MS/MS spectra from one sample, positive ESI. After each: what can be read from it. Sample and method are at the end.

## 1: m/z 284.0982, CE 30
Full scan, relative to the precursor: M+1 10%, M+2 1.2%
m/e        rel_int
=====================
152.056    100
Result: Likely formula C10H13N5O5 ([M+H]+, ion C10H14N5O5+). Estimated probability 0.71. Elutes at 1.5 min.
Chance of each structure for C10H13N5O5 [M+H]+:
- Guanosine, Nc1nc2c(ncn2C2OC(CO)C(O)C2O)c(=O)[nH]1, p=0.34
- Crotonoside, Nc1nc(O)nc2c1ncn2C1OC(CO)C(O)C1O, p=0.05
- other, p=0.61
Peak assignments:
- 152.056 C5H6N5O+

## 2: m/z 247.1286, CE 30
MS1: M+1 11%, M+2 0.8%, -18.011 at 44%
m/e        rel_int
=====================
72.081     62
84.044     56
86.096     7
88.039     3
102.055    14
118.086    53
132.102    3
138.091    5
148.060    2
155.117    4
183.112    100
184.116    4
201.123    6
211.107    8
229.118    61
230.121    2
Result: [M+H]+ of C10H18N2O5; a weak lead is H-glu-val-oh, CC(C)C(NC(=O)C(N)CCC(=O)O)C(=O)O or something close to it. Class: Carboxylic acids and derivatives. Estimated probability 0.66. Elutes at 1.5 min.
Chance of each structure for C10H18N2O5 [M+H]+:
- H-glu-val-oh, CC(C)C(NC(=O)C(N)CCC(=O)O)C(=O)O, p=0.66
- gamma-glutamylvaline, CC(C)C(NC(=O)CCC(N)C(=O)O)C(=O)O, p=0.04
- other, p=0.30
Peak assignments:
- 229.118 C10H17N2O4+
- 211.107 C10H15N2O3+
- 201.123 C9H17N2O3+
- 183.112 C9H15N2O2+
- 155.117 C8H15N2O+
- 138.091 C8H12NO+
- 118.086 C5H12NO2+
- 102.055 C4H8NO2+
- 86.096 C5H12N+
- 84.044 C4H6NO+
- 72.081 C4H10N+

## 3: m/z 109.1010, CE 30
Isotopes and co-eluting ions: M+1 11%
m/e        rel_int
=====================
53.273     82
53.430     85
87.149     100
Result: Tentative composition C8H13+. May be an in-source fragment. Much of the strong signal is not assigned to this ion. Elutes at 1.5 min.

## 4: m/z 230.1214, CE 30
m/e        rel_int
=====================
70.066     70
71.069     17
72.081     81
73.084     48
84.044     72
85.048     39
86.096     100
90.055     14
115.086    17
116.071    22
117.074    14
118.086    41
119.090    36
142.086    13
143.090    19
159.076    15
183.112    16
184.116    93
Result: Ion formula C10H17N2O4+; adduct and structure open. Class: Carboxylic acids and derivatives. The selected precursor is its M+1 isotope peak. Estimated probability 0.98. The spectrum may be mixed. Elutes at 1.6 min.

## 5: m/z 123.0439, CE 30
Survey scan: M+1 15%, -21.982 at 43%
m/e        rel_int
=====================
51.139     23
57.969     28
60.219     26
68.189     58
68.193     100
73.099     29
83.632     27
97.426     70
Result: Tentative composition C7H7O2+. May be an in-source fragment. Much of the strong signal is not assigned to this ion. Elutes at 1.5 min.

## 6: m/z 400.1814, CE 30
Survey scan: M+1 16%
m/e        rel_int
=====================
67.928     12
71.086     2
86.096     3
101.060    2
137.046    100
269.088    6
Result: Tentative composition C15H30NO11+. Another ion of the same compound would help confirm this. Elutes at 1.5 min.

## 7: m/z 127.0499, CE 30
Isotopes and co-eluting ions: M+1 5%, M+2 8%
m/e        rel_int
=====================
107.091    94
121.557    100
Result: Tentative composition C5H7N2O2+. This scan alone may not settle the call. Much of the strong signal is not assigned to this ion. Elutes at 1.5 min.

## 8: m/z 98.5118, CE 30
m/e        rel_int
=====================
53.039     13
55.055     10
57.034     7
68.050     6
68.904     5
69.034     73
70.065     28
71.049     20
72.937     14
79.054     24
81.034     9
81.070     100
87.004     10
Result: No formula scored well. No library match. The spectrum may be mixed. Elutes at 1.5 min.

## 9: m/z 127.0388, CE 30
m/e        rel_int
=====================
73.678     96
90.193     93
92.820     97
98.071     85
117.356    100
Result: Ion formula C6H7O3+; adduct and structure open. Another ion of the same compound would help confirm this. Much of the strong signal is not assigned to this ion. The spectrum may be mixed. Elutes at 1.5 min.

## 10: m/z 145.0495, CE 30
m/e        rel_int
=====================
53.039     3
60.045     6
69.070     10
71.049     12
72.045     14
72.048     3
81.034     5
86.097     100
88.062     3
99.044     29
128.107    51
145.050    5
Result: Small ions: 99.044 C5H7O2+, 72.045 C3H6NO+, 71.049 C4H7O+, 69.070 C5H9+. No formula scored well. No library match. The spectrum may be mixed. Elutes at 1.5 min.

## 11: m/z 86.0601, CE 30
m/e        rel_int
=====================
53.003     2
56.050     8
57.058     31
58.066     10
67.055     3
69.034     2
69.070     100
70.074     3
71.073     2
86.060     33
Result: Likely formula C4H7NO ([M+H]+, ion C4H8NO+). The spectrum may be mixed. Elutes at 1.5 min.

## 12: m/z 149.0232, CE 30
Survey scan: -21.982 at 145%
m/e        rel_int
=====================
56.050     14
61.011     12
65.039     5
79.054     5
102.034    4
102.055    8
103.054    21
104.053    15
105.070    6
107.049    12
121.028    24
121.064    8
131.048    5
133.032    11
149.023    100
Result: Ion formula C8H5O3+; adduct and structure open. This scan alone may not settle the call. Elutes at 1.5 min.

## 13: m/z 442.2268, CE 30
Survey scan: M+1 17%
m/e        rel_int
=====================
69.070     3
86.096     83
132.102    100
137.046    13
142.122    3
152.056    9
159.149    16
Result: Small ions: 159.149 C8H19N2O+, 137.046 C5H5N4O+, 132.102 C6H14NO2+, 86.096 C5H12N+. Often a marker: 86.096 (leucine or isoleucine immonium); isomers are possible. Candidate ion formulas, none certain: C23H32N5O2S+ (92% of fragment height). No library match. Elutes at 1.5 min.

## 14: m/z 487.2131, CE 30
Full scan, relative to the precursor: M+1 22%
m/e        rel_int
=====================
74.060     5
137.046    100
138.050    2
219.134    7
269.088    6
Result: Small ions: 137.046 C5H5N4O+, 74.060 C3H8NO+. Candidate ion formulas, none certain: C19H31N6O9+ (100% of fragment height). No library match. Elutes at 1.5 min.

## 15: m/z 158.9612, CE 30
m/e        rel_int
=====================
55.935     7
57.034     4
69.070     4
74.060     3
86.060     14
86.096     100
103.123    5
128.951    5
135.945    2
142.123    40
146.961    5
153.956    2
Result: Likely iron adduct ion: FeC3H5NO3+. This scan alone may not settle the call. Estimated probability 0.95. The spectrum may be mixed. Elutes at 1.5 min.

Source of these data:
MS platform: Thermo Scientific Q Exactive Plus
